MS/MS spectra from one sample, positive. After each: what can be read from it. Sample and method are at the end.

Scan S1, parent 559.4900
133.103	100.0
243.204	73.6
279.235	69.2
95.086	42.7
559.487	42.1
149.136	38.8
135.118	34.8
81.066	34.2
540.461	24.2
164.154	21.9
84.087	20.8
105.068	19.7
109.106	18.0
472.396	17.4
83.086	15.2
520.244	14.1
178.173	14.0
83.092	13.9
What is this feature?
Low-mass fragments fit 95.086 C7H11+, 83.086 C6H11+. No confident formula. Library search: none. Retention 7.2 min.

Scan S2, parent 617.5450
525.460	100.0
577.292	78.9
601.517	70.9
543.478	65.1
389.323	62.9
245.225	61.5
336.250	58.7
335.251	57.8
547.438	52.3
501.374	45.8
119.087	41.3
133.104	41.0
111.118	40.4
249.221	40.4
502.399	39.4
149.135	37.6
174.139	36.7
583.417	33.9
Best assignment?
Low-mass fragments fit 111.118 C8H15+. No confident formula. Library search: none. Retention 7.0 min.

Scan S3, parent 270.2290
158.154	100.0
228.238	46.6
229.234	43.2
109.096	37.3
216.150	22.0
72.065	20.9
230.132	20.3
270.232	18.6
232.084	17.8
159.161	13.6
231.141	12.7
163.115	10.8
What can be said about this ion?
Low-mass fragments fit 159.161 C7H19N4+. No confident formula. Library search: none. Retention 7.0 min.

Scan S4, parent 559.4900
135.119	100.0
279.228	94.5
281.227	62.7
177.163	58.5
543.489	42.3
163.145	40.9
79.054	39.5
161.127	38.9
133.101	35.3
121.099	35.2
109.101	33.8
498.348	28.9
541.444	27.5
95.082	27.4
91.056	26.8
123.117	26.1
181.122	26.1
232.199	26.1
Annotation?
Low-mass fragments fit 163.145 C7H19N2O2+, 133.101 C10H13+, 123.117 C9H15+, 109.101 C8H13+, 79.054 C6H7+. No confident formula. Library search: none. Retention 7.2 min.

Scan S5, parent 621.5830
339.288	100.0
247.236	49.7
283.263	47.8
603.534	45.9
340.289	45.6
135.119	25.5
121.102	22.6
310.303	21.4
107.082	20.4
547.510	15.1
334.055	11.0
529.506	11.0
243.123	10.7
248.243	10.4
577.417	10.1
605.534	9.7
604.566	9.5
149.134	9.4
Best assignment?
Ion formula C40H77O4+; adduct and structure open. Retention 7.2 min.

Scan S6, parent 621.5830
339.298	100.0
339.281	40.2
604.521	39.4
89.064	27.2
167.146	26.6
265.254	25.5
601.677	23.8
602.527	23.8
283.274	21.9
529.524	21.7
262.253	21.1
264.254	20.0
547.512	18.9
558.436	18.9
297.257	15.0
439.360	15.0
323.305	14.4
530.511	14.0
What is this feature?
Tentative composition C40H77O4+. Some main peaks are unassigned, so the spectrum may be mixed. Retention 7.2 min.

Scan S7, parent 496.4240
133.087	100.0
89.060	52.5
283.175	52.4 <C12H27O7+>
284.182	39.9
177.108	12.7
438.346	12.0
392.147	10.0
177.118	9.2
228.045	8.7
196.127	7.9
275.172	6.9
453.325	6.6
457.329	6.4
481.399	5.6
217.113	5.4
405.280	5.4
179.131	5.1
142.123	4.9
Annotation?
Tentative composition C26H58NO7+. Retention 7.1 min.
Structure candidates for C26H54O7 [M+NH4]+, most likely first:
  3,6,9,12,15,18-Hexaoxadotriacontan-1-ol, CCCCCCCCCCCCCCOCCOCCOCCOCCOCCOCCO 0.27
  CCCCCCCCCCCCC(C)OCCOCCOCCOCCOCCOCCO (in silico) 0.06
  something else 0.67

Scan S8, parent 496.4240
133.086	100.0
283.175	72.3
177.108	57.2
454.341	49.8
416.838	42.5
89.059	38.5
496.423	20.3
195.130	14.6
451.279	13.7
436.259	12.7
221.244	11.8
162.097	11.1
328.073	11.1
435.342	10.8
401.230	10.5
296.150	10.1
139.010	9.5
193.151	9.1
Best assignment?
Tentative composition C26H58NO7+. This scan alone may not settle the call. Retention 7.1 min.

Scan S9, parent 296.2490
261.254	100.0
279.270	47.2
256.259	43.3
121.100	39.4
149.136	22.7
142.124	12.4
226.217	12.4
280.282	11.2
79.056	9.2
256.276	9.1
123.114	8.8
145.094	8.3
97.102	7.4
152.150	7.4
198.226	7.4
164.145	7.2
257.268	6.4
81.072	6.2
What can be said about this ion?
No confident formula. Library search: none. Retention 7.2 min.

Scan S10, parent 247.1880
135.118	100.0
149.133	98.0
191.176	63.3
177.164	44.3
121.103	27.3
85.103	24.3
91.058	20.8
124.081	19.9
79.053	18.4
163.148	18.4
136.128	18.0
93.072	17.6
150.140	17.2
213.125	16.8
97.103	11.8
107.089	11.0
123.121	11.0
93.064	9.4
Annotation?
No confident formula. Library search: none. Retention 6.9 min.

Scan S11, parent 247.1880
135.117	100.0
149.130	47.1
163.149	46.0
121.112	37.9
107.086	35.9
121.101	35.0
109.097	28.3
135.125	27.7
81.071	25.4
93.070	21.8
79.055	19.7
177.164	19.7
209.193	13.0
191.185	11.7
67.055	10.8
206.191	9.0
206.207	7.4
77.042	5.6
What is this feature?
No confident formula. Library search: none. Retention 6.9 min.

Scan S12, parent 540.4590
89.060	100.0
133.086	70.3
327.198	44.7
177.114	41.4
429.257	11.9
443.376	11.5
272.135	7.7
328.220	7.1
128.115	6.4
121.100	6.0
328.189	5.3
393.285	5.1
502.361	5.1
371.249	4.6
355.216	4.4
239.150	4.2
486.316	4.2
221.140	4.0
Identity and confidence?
Low-mass fragments fit 133.086 C6H13O3+, 89.060 C4H9O2+. Possible markers: 133.086 (polyethylene glycol unit), 89.060 (polyethylene glycol unit). No confident formula. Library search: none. Retention 7.1 min.

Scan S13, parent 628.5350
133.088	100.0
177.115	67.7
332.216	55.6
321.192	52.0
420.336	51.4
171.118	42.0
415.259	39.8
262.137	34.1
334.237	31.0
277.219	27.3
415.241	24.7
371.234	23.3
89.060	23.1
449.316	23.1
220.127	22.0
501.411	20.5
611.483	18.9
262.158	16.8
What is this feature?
Low-mass fragments fit 89.060 C4H9O2+. Possible markers: 89.060 (polyethylene glycol unit). No confident formula. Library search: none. Retention 7.1 min.

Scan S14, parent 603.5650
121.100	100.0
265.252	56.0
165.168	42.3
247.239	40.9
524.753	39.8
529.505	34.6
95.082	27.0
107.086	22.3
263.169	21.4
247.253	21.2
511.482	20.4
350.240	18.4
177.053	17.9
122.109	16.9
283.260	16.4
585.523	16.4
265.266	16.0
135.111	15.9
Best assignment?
Low-mass fragments fit 107.086 C8H11+. No confident formula. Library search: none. Retention 7.2 min.

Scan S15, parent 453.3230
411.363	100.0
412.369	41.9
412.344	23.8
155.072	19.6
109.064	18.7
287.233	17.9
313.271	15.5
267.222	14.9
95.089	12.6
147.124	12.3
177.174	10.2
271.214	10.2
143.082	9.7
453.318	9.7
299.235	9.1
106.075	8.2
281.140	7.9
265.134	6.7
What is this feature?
Low-mass fragments fit 147.124 C5H15N4O+. No confident formula. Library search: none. Retention 7.0 min.

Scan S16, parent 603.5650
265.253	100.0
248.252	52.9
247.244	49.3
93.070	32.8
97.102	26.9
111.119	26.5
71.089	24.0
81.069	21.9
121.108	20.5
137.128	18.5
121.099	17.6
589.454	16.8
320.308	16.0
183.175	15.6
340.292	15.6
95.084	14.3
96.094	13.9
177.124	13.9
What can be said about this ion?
Low-mass fragments fit 93.070 C7H9+. No confident formula. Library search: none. Retention 7.2 min.

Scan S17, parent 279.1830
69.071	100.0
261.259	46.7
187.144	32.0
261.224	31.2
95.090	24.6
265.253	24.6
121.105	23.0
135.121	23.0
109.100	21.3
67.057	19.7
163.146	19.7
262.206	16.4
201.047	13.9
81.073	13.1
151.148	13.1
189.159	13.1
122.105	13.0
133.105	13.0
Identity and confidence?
Low-mass fragments fit 151.148 C11H19+. No confident formula. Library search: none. Retention 7.2 min.

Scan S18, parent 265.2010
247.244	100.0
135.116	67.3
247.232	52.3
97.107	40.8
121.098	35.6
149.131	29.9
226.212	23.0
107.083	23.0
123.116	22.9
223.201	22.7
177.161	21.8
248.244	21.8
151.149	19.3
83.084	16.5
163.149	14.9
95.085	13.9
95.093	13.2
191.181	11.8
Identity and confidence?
Low-mass fragments fit 151.149 C11H19+. No confident formula. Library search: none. Retention 6.9 min.

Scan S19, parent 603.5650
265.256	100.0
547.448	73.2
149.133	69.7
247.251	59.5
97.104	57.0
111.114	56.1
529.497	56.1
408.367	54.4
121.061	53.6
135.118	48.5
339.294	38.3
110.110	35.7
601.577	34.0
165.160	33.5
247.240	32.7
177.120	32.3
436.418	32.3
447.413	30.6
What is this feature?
Low-mass fragments fit 149.133 C11H17+, 135.118 C10H15+. No confident formula. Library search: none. Retention 7.2 min.

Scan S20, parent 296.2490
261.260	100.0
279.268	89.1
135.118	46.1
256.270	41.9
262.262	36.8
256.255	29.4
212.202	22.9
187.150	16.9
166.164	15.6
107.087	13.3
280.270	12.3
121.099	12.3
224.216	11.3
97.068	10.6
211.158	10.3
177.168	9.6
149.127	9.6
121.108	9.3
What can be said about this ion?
No confident formula. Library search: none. Retention 7.2 min.

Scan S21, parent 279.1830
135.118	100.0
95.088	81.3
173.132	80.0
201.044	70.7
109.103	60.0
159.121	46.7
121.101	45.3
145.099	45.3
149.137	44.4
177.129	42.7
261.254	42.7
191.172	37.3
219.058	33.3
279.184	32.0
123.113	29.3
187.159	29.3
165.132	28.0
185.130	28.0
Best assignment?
Low-mass fragments fit 121.101 C9H13+. No confident formula. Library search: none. Retention 7.2 min.

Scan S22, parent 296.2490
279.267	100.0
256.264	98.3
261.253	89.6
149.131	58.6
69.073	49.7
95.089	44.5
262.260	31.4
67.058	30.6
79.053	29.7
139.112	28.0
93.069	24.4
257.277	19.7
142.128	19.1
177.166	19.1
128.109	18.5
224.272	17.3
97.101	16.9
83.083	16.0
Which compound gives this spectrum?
Mass differences fit H2S to 262.260. No confident formula. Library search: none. Retention 7.2 min.

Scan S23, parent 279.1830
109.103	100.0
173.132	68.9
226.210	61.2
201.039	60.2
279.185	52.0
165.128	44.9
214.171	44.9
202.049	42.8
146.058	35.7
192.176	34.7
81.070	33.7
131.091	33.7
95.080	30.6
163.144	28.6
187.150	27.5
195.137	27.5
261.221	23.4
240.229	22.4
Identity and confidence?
Low-mass fragments fit 163.144 C7H19N2O2+, 81.070 C6H9+. No confident formula. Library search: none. Retention 7.2 min.

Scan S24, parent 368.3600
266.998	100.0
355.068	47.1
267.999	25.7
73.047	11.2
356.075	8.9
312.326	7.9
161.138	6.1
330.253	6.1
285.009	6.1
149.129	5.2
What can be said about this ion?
Reads as siloxane background ion. This scan alone may not settle the call. Retention 7.1 min.

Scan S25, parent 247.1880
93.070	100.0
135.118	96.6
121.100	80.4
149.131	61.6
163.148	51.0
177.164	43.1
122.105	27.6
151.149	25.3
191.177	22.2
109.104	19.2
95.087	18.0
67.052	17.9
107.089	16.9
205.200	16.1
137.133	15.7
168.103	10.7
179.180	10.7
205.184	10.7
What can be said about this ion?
No confident formula. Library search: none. Retention 6.9 min.

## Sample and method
Source: Lecanicillium psalliotae
Acquired on: Xevo TQ MS
Strain: H35
Medium: white rice
Project: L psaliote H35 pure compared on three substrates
Tags: Hyperparasite fungi
MassIVE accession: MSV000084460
